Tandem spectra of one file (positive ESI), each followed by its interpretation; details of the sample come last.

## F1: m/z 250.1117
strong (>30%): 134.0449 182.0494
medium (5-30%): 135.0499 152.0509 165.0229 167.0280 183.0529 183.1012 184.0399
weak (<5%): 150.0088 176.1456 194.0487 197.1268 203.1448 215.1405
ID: Losses from the precursor: C5H8 to 182.0494. Likely formula C11H15N5S ([M+H]+, ion C11H16N5S+). A better scan would help confirm this. Retention 4.5 min.
Structure candidates for C11H15N5S [M+H]+, most likely first: N-(3-methylbut-2-enyl)-2-methylsulfanyl-7H-purin-6-amine, CSc1nc(NCC=C(C)C)c2[nH]cnc2n1: 0.13 | not listed: 0.87

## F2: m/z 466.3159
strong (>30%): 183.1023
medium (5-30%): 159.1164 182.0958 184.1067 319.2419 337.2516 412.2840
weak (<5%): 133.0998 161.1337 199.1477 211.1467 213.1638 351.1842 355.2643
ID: Tentative composition C26H44NO6+. Retention 4.4 min.

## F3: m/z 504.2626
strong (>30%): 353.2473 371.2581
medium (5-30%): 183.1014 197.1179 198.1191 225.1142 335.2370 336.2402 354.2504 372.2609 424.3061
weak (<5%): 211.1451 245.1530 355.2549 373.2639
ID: Likely formula C24H38O8S ([M+NH4]+, ion C24H42NO8S+). Retention 4.6 min.

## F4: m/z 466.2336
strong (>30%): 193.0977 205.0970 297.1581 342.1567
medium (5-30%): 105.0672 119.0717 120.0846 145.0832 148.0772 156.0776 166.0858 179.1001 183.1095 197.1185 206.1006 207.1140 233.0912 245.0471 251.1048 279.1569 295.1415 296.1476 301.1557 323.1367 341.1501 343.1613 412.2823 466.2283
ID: Tentative composition C26H32N3O5+. A better scan would help confirm this. Retention 4.0 min.

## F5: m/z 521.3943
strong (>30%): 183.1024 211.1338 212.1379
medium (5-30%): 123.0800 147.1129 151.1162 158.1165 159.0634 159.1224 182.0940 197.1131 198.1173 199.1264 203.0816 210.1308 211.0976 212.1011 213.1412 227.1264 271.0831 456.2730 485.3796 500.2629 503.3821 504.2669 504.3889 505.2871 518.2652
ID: The ion is C30H53N2O5+. A better scan would help confirm this. Retention 4.4 min.

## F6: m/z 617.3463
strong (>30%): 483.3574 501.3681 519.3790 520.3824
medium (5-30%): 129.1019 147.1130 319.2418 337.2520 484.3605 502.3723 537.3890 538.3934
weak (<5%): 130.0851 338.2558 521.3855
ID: Losses from the precursor: SO3 to 537.3890. Likely formula C30H52N2O9S ([M+H]+, ion C30H53N2O9S+). Retention 4.2 min.

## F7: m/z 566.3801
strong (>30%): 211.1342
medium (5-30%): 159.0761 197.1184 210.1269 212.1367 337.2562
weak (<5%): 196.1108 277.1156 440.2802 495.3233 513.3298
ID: Tentative composition C30H52N3O7+. Likely class: Steroids and steroid derivatives. A better scan would help confirm this. Retention 4.2 min.

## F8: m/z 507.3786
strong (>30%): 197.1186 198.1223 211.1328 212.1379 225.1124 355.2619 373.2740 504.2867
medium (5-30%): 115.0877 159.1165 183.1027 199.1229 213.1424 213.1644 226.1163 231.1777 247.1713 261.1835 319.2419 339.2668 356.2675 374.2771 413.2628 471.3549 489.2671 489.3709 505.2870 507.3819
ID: Likely formula C29H50N2O5 ([M+H]+, ion C29H51N2O5+). Retention 4.7 min.

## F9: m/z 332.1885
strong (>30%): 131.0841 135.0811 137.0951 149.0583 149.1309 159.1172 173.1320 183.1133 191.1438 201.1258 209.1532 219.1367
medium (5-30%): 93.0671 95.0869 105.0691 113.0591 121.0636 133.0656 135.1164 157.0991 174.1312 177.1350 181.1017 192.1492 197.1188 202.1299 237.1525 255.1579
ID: Tentative composition C16H30NO4S+. A better scan would help confirm this. Retention 4.1 min.

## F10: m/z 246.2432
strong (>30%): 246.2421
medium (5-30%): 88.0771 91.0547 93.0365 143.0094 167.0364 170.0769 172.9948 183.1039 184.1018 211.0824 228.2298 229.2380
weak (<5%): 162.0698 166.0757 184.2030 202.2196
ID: The ion is C14H32NO2+. A better scan would help confirm this. Retention 4.5 min.

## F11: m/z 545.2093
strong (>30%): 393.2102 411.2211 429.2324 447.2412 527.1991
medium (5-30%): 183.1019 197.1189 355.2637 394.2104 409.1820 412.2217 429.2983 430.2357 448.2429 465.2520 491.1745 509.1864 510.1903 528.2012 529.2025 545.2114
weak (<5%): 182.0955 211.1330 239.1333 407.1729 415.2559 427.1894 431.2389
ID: Losses from the precursor: H2O to 527.1991, 2 H2O to 509.1864, SO3 to 465.2520. Candidate ion formulas, none certain: C23H37N4O7S2+, score 0.20. Retention 4.7 min.

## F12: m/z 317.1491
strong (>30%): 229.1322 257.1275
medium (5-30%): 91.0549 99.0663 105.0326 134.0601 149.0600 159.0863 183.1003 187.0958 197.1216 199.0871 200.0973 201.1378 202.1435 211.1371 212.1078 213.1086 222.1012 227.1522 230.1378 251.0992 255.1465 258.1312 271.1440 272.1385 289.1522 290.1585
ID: Losses from the precursor: CH2O2 to 271.1440, C2H4O2 to 257.1275. Likely formula C17H20N2O4 ([M+H]+, ion C17H21N2O4+). Retention 4.6 min.

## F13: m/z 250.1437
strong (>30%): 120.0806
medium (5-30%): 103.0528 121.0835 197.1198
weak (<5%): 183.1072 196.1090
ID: The ion is C14H20NO3+. A better scan would help confirm this. Retention 4.3 min.

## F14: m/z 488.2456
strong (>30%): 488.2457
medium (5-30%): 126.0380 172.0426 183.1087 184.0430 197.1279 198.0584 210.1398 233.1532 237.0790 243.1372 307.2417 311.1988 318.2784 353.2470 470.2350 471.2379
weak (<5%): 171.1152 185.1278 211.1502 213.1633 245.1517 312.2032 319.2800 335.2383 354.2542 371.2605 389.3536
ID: Losses from the precursor: H2O to 470.2350. Retention 4.4 min.

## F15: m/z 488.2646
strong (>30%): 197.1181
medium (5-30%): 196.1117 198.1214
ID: Tentative composition C27H38NO7+. A better scan would help confirm this. Retention 4.7 min.

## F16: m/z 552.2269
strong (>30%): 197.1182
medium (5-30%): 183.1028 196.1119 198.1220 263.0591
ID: Tentative composition C23H38NO14+. A better scan would help confirm this. Retention 4.1 min.

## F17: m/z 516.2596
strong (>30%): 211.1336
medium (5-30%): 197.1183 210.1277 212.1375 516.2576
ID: Tentative composition C28H38NO8+. A better scan would help confirm this. Retention 4.3 min.

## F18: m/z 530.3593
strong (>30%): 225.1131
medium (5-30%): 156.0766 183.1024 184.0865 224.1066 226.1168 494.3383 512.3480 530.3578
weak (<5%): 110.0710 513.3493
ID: Losses from the precursor: H2O to 512.3480. The ion is C30H48N3O5+. Retention 4.7 min.

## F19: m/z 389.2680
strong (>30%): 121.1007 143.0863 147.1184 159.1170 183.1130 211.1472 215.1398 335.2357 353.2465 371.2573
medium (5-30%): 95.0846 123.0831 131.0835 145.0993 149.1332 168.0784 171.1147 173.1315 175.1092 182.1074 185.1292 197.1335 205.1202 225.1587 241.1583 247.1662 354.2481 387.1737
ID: Losses from the precursor: H2O to 371.2573, 2 H2O to 353.2465, 3 H2O to 335.2357. The ion is C24H37O4+. Retention 4.3 min.

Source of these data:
Organism: Mus musculus
MS platform: impact
Method: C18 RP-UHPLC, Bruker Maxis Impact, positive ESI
Health: healthy
Material: caecum tissue
Extract: methanol-water (1:1)
Dataset: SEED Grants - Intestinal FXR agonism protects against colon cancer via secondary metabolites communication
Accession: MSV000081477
